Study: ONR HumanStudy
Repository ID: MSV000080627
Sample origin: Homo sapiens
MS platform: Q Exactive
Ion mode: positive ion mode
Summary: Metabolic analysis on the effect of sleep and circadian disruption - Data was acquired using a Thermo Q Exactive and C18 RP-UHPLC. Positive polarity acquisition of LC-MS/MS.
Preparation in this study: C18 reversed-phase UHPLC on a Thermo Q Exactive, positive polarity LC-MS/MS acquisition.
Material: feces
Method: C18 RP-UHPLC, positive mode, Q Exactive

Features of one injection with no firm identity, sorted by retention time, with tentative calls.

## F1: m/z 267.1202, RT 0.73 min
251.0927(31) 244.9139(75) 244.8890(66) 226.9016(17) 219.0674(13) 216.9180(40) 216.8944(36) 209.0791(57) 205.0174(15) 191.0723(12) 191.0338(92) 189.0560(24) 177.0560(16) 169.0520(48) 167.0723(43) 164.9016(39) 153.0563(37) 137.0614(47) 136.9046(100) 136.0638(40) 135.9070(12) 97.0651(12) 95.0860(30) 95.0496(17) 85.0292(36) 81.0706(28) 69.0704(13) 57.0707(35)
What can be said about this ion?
Small ions: 95.0860 C7H11+, 95.0496 C6H7O+, 85.0292 C4H5O2+, 81.0706 C6H9+, 69.0704 C5H9+, 57.0707 C4H9+.

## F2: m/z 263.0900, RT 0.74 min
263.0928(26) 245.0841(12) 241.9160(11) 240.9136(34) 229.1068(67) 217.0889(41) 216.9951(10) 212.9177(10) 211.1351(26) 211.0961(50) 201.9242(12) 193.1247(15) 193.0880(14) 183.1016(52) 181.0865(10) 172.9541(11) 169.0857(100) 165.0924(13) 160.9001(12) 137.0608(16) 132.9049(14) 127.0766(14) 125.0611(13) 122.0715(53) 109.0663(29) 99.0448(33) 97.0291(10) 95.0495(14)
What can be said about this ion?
Mass differences fit C2H8NO4P to 122.0715. Small ions: 137.0608 C8H9O2+, 99.0448 C5H7O2+, 97.0291 C5H5O2+.

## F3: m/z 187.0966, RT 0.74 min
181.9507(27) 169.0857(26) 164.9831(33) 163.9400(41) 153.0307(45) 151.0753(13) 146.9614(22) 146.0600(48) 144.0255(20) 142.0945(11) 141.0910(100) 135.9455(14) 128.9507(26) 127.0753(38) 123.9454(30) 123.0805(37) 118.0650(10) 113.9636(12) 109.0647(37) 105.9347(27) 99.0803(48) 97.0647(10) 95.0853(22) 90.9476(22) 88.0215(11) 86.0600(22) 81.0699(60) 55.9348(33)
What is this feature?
Likely formula C9H14O4 ([M+H]+, ion C9H15O4+). Some main peaks are unassigned, so the spectrum may be mixed.

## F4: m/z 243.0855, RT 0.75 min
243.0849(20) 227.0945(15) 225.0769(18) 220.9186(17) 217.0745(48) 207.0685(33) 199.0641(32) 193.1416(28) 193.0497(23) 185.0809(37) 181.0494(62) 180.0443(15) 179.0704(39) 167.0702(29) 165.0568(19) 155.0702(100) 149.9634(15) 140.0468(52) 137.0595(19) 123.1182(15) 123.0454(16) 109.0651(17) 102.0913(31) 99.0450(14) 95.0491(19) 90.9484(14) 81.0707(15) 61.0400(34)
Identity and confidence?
Composition C11H15O6+; not identified further.

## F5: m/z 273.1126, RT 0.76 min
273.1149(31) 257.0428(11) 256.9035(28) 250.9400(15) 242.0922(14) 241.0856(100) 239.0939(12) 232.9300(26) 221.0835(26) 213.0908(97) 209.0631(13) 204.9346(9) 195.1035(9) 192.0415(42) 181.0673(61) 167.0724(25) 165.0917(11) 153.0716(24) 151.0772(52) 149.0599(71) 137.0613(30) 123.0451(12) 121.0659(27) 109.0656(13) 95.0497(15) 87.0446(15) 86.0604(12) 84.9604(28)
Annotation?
Best ion formula, uncertain: C16H17O4+. This scan alone may not settle the call. Confidence 0.86.
Fragment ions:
  87.0446 C4H7O2+ (loss of C12H10O2)
  95.0497 C6H7O+ (loss of C10H10O3)
  109.0656 C7H9O+ (loss of C9H8O3)
  121.0659 C8H9O+ (loss of C8H8O3)
  123.0451 C7H7O2+ (loss of C9H10O2)
  149.0599 C9H9O2+ (loss of C7H8O2)
  165.0917 C10H13O2+ (loss of C6H4O2)
  192.0415 C10H8O4+•
  213.0908 C14H13O2+ (loss of C2H4O2)
  241.0856 C15H13O3+ (loss of CH4O)
  242.0922 C15H14O3+•
  273.1149 C16H17O4+ precursor

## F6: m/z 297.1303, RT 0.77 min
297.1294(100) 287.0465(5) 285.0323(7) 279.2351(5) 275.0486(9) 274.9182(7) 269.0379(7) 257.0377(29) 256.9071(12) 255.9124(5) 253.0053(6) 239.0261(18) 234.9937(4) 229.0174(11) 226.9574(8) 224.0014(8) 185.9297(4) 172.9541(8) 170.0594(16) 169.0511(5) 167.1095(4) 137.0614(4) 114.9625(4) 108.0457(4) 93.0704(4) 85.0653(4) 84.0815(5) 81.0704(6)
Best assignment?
Composition C11H17N6O4+; not identified further. This scan alone may not settle the call.

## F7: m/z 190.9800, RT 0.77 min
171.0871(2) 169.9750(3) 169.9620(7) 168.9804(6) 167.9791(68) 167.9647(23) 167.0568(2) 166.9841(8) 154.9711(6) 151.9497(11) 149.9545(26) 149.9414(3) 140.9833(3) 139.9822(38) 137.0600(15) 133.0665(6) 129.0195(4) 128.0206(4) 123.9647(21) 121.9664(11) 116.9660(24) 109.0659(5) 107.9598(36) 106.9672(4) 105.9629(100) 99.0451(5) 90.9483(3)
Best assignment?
Reads as inorganic or metal-containing ion. Confidence 0.80.

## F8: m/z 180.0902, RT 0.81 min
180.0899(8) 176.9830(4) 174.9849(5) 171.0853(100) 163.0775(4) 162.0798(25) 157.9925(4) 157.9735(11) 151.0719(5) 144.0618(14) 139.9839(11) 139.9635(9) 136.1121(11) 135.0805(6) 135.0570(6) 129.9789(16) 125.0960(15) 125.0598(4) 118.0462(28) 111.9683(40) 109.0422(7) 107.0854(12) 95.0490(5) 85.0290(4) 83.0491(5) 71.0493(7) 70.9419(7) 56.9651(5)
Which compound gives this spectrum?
Mass differences fit H2O to 162.0798. Small ions: 107.0854 C8H11+.

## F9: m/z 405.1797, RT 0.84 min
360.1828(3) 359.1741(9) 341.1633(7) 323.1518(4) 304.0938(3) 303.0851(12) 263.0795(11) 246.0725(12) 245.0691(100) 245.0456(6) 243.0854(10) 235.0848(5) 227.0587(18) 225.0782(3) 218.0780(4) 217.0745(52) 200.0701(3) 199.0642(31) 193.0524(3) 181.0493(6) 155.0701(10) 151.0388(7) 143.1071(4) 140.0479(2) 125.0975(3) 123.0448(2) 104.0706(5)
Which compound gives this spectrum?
Ranked ion formulas (unconfirmed): C16H29N4O6S+ (score 0.10, explains 95%).

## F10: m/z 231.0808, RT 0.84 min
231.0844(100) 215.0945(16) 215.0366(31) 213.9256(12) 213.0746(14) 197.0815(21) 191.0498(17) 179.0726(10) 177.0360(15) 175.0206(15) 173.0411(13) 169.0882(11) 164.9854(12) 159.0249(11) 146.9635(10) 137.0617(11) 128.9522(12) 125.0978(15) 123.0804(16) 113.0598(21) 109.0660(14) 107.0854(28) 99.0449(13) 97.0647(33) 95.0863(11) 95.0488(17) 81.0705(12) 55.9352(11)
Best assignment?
Small ions: 107.0854 C8H11+, 99.0449 C5H7O2+, 95.0863 C7H11+, 81.0705 C6H9+.

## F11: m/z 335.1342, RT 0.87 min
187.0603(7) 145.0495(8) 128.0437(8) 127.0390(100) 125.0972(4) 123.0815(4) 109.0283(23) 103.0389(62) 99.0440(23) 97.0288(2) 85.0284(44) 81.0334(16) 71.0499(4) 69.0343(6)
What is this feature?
Likely formula C14H22O9 ([M+H]+, ion C14H23O9+). Confidence 0.76.
Fragment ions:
  69.0343 C4H5O+
  71.0499 C4H7O+
  81.0334 C5H5O+
  85.0284 C4H5O2+
  99.0440 C5H7O2+
  103.0389 C4H7O3+
  109.0283 C6H5O2+
  127.0390 C6H7O3+
  145.0495 C6H9O4+ (loss of C8H14O5)
  187.0603 C8H11O5+ (loss of C6H12O4)

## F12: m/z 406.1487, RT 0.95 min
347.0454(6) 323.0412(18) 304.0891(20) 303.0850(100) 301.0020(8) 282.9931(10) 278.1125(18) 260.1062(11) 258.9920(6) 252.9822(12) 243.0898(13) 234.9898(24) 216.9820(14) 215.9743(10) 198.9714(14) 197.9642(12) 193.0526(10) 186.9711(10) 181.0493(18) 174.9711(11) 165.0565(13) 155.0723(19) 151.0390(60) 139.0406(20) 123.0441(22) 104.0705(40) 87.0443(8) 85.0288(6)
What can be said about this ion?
Likely formula C20H23NO8 ([M+H]+, ion C20H24NO8+). Likely class: Flavonoids. This scan alone may not settle the call. Confidence 0.87.
Fragment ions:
  85.0288 C4H5O2+
  87.0443 C4H7O2+
  104.0705 C4H10NO2+
  123.0441 C7H7O2+
  151.0390 C8H7O3+
  155.0723 C11H9N+•
  165.0565 C12H7N+•
  181.0493 C9H9O4+
  193.0526 C13H7NO+•
  243.0898 C14H13NO3+•
  260.1062 C18H14NO+ (loss of C2H10O7)
  303.0850 C16H15O6+ (loss of C4H9NO2)
Candidates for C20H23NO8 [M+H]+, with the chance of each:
  0.18 O=C(O)CCCNCc1c(O)cc(O)c2c1OC(c1ccc(O)c(O)c1)C(O)C2 (in silico)
  0.82 none of these

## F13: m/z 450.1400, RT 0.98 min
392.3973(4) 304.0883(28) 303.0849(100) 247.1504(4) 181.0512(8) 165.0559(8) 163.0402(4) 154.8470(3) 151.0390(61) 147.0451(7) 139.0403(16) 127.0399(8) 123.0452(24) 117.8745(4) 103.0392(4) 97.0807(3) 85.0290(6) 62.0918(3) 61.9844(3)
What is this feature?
Best ion formula, uncertain: C21H24NO10+. Confidence 0.52.
Fragment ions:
  85.0290 C4H5O2+
  123.0452 C7H7O2+
  127.0399 C6H7O3+
  147.0451 C9H7O2+
  151.0390 C8H7O3+
  303.0849 C16H15O6+ (loss of C5H9NO4)

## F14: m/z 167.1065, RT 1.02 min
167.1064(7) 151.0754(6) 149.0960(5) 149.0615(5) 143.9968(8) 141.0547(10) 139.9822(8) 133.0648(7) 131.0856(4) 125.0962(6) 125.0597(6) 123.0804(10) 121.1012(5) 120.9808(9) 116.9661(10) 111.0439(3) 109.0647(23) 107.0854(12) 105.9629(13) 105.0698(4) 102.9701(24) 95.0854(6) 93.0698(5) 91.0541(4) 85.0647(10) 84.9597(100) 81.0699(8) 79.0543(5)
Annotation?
Likely formula C10H14O2 ([M+H]+, ion C10H15O2+). Some main peaks are unassigned, so the spectrum may be mixed.

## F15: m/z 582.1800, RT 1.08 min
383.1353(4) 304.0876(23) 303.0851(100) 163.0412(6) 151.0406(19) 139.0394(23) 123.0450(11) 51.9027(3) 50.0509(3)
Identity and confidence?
Small ions: 123.0450 C7H7O2+. Ranked ion formulas (unconfirmed): C26H32NO14+ (score 0.34, explains 91%).
